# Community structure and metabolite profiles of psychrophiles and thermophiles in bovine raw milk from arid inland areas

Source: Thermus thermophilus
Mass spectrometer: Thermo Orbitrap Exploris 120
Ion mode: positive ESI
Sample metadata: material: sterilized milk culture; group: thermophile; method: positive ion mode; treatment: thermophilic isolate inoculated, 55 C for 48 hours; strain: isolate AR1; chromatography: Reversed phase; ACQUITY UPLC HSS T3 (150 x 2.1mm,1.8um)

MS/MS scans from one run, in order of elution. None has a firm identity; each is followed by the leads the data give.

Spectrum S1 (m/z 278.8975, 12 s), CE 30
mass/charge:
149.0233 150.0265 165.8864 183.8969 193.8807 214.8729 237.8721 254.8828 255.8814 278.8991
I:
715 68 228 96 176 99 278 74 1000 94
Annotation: Likely inorganic or metal-containing ion. The spectrum may be mixed.

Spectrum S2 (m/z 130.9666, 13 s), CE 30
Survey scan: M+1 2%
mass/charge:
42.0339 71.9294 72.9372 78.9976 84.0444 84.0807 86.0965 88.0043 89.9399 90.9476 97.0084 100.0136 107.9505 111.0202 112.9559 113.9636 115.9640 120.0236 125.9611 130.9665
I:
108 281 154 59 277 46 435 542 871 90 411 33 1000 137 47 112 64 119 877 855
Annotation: Reads as iron adduct ion (FeC2H5NO2+).

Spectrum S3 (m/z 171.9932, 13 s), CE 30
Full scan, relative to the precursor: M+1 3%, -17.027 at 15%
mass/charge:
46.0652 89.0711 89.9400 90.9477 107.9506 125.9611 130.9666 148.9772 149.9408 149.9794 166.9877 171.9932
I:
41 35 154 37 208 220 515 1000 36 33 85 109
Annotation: Likely inorganic or metal-containing ion.

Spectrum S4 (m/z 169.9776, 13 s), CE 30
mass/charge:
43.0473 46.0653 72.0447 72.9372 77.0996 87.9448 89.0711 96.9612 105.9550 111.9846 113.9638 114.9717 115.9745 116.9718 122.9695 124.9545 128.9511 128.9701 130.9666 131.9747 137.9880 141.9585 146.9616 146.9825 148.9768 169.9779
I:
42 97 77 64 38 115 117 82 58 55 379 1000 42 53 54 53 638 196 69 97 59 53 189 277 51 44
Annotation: Likely inorganic or metal-containing ion. The spectrum may be mixed.

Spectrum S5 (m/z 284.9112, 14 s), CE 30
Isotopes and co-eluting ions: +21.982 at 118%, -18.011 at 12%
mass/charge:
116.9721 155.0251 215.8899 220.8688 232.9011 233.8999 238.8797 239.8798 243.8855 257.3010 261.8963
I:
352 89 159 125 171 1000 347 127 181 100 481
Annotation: Likely inorganic or metal-containing ion.

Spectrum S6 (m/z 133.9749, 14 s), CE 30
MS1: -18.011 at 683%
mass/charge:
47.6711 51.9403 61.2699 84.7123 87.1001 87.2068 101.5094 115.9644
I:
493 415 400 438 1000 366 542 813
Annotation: Likely inorganic or metal-containing ion. A better scan would help confirm this.

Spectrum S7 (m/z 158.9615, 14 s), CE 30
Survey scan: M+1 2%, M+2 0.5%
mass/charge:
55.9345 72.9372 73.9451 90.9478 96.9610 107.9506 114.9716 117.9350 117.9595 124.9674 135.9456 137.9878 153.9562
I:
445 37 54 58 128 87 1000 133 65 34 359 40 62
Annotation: Likely inorganic or metal-containing ion.

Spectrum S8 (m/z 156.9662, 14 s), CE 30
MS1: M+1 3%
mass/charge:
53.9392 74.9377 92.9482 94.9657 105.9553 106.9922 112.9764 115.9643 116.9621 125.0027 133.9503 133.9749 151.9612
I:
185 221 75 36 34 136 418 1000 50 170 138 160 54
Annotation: Likely inorganic or metal-containing ion.

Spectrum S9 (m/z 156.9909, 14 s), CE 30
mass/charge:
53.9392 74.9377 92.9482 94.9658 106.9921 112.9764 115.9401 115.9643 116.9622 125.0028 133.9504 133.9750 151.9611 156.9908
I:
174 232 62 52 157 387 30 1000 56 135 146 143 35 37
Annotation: Likely inorganic or metal-containing ion. The spectrum may be mixed.

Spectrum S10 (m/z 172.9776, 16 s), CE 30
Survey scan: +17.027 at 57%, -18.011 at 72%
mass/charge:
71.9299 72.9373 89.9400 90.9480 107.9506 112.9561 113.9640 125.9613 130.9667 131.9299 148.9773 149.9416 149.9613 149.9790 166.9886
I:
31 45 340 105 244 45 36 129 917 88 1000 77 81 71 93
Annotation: Likely inorganic or metal-containing ion.

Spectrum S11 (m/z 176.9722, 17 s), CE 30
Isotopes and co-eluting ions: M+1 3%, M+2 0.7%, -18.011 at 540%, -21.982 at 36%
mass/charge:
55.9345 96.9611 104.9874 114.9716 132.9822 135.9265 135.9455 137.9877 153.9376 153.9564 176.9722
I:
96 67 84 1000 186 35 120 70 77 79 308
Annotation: Likely inorganic or metal-containing ion.

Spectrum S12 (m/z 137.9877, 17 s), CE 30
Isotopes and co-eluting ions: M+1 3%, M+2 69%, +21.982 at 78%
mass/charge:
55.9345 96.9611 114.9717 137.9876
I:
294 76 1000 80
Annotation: Likely inorganic or metal-containing ion.

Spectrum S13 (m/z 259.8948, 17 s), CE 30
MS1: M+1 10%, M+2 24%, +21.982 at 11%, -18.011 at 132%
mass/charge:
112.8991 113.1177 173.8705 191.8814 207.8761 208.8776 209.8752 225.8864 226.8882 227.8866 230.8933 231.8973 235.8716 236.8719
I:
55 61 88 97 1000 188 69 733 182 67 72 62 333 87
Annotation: Likely inorganic or metal-containing ion.

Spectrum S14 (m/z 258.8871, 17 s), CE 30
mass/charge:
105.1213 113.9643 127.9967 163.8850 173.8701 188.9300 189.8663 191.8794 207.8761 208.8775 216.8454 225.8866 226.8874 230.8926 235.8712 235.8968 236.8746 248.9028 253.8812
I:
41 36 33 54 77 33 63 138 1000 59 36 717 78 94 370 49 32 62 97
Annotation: Reads as iron adduct ion (Fe2C4H5NO5+).

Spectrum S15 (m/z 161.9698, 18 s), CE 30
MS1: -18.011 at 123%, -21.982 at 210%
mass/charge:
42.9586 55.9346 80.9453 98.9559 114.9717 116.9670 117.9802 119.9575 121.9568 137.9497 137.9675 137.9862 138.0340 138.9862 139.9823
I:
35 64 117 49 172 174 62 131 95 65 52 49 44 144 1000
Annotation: Likely inorganic or metal-containing ion.

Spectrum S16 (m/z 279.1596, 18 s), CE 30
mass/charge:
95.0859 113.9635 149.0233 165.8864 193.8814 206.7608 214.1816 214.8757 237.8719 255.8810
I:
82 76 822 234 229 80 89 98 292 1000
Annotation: Tentative composition C16H23O4+. Some main peaks are unassigned, so the spectrum may be mixed. The spectrum may be mixed.
